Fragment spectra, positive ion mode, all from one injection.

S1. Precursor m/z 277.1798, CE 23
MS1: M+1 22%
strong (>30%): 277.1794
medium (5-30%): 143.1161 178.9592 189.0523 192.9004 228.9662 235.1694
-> Tentative composition C17H25O3+. A better scan would help confirm this. Retention time: 64 s.

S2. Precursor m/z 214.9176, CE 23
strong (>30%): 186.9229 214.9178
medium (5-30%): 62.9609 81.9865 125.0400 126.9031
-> Reads as inorganic or metal-containing ion. Estimated probability 0.65. Retention time: 65 s.

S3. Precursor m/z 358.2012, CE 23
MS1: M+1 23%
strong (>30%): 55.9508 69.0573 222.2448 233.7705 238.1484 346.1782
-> Tentative composition C21H28NO4+. A better scan would help confirm this. Some main peaks are unassigned, so the spectrum may be mixed. Retention time: 67 s.

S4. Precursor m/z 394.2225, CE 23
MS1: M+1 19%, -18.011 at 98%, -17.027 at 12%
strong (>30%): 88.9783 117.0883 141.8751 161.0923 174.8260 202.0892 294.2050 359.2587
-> Tentative composition C21H32NO6+. A better scan would help confirm this. Some main peaks are unassigned, so the spectrum may be mixed. Retention time: 68 s.

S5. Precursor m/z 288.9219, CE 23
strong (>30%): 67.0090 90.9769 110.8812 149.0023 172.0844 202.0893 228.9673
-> Reads as inorganic or metal-containing ion. A better scan would help confirm this. Estimated probability 0.78. Retention time: 68 s.

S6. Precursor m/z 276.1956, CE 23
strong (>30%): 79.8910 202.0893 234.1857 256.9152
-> C17H26NO2+; most likely C17H25NO2 as [M+H]+. No structure assigned. Some main peaks are unassigned, so the spectrum may be mixed. Retention time: 69 s.

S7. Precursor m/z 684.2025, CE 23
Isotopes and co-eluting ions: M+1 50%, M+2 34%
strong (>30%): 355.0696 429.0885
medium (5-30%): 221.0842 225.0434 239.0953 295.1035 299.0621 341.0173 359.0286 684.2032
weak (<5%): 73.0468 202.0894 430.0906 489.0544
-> Reads as siloxane background ion. Estimated probability 0.95. Retention time: 70 s.

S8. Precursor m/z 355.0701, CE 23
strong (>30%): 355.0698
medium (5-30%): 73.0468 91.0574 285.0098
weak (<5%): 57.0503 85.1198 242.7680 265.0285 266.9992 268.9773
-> Reads as siloxane background ion. Estimated probability 0.95. Retention time: 72 s.

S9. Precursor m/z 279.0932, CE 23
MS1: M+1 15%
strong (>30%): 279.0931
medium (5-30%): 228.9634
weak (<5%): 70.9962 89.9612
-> Tentative composition C8H15N4O7+. A better scan would help confirm this. Retention time: 72 s.

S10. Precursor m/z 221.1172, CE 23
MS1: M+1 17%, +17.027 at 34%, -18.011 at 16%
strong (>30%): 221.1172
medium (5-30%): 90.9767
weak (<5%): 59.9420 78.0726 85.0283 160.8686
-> Tentative composition C13H17O3+. Possibly formed in the source. Retention time: 74 s.

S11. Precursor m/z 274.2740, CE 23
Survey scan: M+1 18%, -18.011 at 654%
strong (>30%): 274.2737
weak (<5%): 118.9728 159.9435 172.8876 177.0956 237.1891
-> Tentative composition C16H36NO2+. Retention time: 74 s.

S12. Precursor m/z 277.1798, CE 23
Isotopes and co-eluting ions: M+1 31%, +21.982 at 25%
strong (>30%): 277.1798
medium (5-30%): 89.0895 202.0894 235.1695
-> Tentative composition C17H25O3+. A better scan would help confirm this. Retention time: 75 s.

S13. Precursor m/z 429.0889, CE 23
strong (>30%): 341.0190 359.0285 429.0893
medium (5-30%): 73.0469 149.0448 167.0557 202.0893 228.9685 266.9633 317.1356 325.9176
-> Reads as siloxane background ion. Estimated probability 0.95. Retention time: 76 s.

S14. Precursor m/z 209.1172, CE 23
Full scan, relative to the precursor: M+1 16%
strong (>30%): 135.0804 [C9H11O+ (loss of C3H6O2)] 209.1172 [precursor]
weak (<5%): 124.9270
-> Ion formula C12H17O3+; adduct and structure open. A better scan would help confirm this. Estimated probability 0.96. Retention time: 76 s.

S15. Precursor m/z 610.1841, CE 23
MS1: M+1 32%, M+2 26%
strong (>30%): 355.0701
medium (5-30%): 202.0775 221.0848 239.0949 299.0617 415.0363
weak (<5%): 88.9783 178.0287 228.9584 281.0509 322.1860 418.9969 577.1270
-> Reads as siloxane background ion. Estimated probability 0.95. Retention time: 77 s.

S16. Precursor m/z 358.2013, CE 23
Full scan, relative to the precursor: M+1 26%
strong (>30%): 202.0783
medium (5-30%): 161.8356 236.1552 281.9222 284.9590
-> Ion formula C21H28NO4+; adduct and structure open. A better scan would help confirm this. Some main peaks are unassigned, so the spectrum may be mixed. Retention time: 78 s.

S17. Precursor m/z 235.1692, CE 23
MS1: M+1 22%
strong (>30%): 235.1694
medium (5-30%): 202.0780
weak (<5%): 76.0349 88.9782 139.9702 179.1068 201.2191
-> Tentative composition C15H23O2+. Retention time: 78 s.

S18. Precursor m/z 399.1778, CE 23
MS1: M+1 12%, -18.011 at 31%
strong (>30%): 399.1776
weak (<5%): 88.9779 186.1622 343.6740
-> Tentative composition C21H28NaO6+. This ion alone may not settle the call. Retention time: 80 s.

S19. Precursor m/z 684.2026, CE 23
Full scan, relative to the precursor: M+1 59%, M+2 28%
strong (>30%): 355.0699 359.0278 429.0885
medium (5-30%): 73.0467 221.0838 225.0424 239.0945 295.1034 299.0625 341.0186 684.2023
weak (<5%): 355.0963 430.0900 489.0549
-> Reads as siloxane background ion. Estimated probability 0.95. Retention time: 81 s.

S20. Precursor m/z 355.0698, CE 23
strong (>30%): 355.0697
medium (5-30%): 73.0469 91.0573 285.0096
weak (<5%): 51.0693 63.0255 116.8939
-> Reads as siloxane background ion. Estimated probability 0.95. Retention time: 83 s.

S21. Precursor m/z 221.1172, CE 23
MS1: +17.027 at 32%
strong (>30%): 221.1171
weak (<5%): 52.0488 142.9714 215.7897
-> Tentative composition C13H17O3+. Possibly formed in the source. Retention time: 84 s.

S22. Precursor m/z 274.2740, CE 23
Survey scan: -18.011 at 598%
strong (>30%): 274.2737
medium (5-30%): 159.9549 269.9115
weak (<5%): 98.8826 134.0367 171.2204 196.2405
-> Tentative composition C16H36NO2+. A better scan would help confirm this. Retention time: 85 s.

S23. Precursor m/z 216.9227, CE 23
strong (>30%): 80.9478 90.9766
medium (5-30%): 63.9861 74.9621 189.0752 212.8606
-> Reads as inorganic or metal-containing ion. Estimated probability 0.80. Retention time: 86 s.

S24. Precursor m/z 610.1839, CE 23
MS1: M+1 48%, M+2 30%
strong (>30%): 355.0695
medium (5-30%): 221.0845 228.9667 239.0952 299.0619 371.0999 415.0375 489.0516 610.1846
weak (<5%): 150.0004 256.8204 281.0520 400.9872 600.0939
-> Reads as siloxane background ion. Estimated probability 0.95. Retention time: 88 s.

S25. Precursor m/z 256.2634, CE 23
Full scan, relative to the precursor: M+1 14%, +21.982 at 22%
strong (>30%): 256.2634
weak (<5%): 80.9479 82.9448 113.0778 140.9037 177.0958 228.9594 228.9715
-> Tentative composition C16H34NO+. This ion alone may not settle the call. Retention time: 89 s.

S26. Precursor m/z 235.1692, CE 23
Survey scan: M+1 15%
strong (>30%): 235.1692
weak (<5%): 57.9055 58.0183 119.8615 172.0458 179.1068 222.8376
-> Tentative composition C15H23O2+. Retention time: 89 s.

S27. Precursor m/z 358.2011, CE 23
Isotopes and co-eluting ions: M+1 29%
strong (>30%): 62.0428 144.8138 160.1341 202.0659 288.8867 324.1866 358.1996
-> Tentative composition C21H28NO4+. A better scan would help confirm this. Retention time: 89 s.

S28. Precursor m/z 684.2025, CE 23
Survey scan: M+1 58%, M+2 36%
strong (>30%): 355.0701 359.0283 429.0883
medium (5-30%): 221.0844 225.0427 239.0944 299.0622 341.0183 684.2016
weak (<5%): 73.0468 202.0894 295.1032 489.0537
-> Reads as siloxane background ion. Estimated probability 0.95. Retention time: 92 s.

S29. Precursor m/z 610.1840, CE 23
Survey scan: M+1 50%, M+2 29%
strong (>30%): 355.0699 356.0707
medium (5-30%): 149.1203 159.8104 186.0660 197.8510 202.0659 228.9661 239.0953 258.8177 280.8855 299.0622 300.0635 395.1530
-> Reads as siloxane background ion. Estimated probability 0.95. Retention time: 92 s.

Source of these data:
Sample origin: Homo sapiens
MS platform: Thermo Orbitrap Exploris 240
Material: cultured fibroblast cells
Strain: HFF-hTERT fibroblasts
Time: 48 hours post infection
Treatment: mock infection
This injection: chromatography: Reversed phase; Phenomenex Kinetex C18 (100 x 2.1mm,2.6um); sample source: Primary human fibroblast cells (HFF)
Project: Measuring PC synthesis via Land Cycle in HCMV infected fibroblasts using labeled LPC(17:0).
